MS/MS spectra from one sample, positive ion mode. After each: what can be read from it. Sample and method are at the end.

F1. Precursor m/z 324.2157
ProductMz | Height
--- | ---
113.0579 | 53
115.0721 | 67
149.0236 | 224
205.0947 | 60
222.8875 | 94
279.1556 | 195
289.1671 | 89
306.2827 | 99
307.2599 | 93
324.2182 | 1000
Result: Ion formula probably C18H30NO4+. This spectrum alone may not be enough to confirm it. It comes off at 0.1 min.

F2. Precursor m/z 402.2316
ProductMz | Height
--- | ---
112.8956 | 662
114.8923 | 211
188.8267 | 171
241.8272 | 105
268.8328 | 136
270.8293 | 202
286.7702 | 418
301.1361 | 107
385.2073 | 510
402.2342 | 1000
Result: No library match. Formula: undetermined. It comes off at 0.4 min.

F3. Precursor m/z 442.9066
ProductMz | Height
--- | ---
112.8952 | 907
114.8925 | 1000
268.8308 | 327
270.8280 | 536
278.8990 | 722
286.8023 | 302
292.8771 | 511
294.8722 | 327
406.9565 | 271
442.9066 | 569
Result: Reads as inorganic or metal-containing ion. Estimated probability 0.80. It comes off at 0.4 min.

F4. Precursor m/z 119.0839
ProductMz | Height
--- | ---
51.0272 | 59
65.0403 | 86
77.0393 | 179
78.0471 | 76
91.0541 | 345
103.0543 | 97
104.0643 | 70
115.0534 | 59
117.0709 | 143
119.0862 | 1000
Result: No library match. Formula: undetermined. Low-mass fragments fit 103.0543 C8H7+, 91.0541 C7H7+. Possible markers: 91.0541 (benzyl or tropylium). It comes off at 0.6 min.

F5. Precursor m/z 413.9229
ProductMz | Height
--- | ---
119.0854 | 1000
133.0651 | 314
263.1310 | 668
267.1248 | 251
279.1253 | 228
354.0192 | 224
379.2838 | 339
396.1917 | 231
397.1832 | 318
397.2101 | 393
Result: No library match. Formula: undetermined. Low-mass fragments fit 119.0854 C9H11+. It comes off at 0.7 min.

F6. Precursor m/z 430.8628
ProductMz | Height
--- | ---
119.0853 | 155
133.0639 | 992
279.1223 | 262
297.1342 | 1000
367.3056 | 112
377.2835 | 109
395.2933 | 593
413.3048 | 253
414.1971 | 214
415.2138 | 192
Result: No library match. Formula: undetermined. Low-mass fragments fit 119.0853 C9H11+. It comes off at 0.7 min.

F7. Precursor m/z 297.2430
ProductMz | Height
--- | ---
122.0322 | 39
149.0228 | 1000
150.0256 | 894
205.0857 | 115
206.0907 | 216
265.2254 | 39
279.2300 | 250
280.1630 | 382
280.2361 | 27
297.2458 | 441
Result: Ion formula probably C18H33O3+. This spectrum alone may not be enough to confirm it. It comes off at 1.1 min.

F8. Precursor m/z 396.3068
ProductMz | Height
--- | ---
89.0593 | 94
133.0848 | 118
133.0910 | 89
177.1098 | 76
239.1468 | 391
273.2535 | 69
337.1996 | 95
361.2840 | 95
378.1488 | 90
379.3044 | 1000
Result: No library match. Formula: undetermined. Low-mass fragments fit 89.0593 C4H9O2+. It comes off at 1.1 min.

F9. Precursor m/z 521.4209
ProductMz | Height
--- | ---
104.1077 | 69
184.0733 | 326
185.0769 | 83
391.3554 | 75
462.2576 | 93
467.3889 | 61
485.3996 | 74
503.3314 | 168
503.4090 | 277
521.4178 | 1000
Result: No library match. Formula: undetermined. Losses from the precursor: H2O to 503.4090, 2 H2O to 485.3996, 3 H2O to 467.3889. Low-mass fragments fit 104.1077 C5H14NO+. Possible markers: 104.1077 (choline). It comes off at 1.5 min.

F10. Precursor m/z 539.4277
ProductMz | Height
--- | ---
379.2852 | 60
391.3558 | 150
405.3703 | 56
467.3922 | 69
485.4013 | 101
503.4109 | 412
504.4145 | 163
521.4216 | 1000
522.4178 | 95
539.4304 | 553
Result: C32H59O6+; most likely C32H58O6 as [M+H]+. No structure assigned. Estimated probability 0.72. It comes off at 1.5 min.
Chance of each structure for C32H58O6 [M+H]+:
13,20-dioxodotriacontanedioic acid, O=C(O)CCCCCCCCCCCC(=O)CCCCCCC(=O)CCCCCCCCCCCC(=O)O: 11%
something else: 89%
Peak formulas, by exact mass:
539.4304 precursor
521.4216 C32H57O5+ (loss of H2O)
503.4109 C32H55O4+ (loss of 2 H2O)
485.4013 C32H53O3+ (loss of 3 H2O)
405.3703 C27H49O2+ (loss of C5H10O4)
391.3558 C26H47O2+ (loss of C6H12O4)
379.2852 C23H39O4+ (loss of C9H20O2)

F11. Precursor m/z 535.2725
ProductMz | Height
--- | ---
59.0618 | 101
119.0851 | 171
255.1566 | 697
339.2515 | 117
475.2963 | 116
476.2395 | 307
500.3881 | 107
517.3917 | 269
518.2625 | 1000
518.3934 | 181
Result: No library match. Formula: undetermined. Low-mass fragments fit 119.0851 C9H11+. It comes off at 1.8 min.

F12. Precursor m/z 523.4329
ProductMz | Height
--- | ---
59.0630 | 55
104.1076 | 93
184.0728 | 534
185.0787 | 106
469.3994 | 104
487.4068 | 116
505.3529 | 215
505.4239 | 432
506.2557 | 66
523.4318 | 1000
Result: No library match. Formula: undetermined. Losses from the precursor: H2O to 505.4239, 3 H2O to 469.3994. Low-mass fragments fit 104.1076 C5H14NO+. Possible markers: 104.1076 (choline). It comes off at 2.0 min.

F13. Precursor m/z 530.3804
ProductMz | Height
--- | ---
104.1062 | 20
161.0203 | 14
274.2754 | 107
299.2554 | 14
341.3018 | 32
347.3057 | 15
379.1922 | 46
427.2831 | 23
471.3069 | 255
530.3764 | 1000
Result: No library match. Formula: undetermined. Losses from the precursor: C3H9N to 471.3069. Low-mass fragments fit 104.1062 C5H14NO+. It comes off at 2.3 min.

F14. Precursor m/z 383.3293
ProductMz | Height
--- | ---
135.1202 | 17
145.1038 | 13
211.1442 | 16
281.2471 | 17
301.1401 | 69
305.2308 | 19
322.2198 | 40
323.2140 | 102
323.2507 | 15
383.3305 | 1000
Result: Ion formula probably C27H43O+. This spectrum alone may not be enough to confirm it. It comes off at 2.4 min.

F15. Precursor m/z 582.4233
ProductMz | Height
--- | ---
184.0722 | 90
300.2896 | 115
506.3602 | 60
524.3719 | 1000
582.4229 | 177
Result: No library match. Formula: undetermined. It comes off at 2.5 min.

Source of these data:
Organism listed for the study: Homo sapiens
Neuropathy: Neuropathy
Method: reversed-phase LC-MS QTOF positive mode
Clinical group: Pre-diabetic
Study: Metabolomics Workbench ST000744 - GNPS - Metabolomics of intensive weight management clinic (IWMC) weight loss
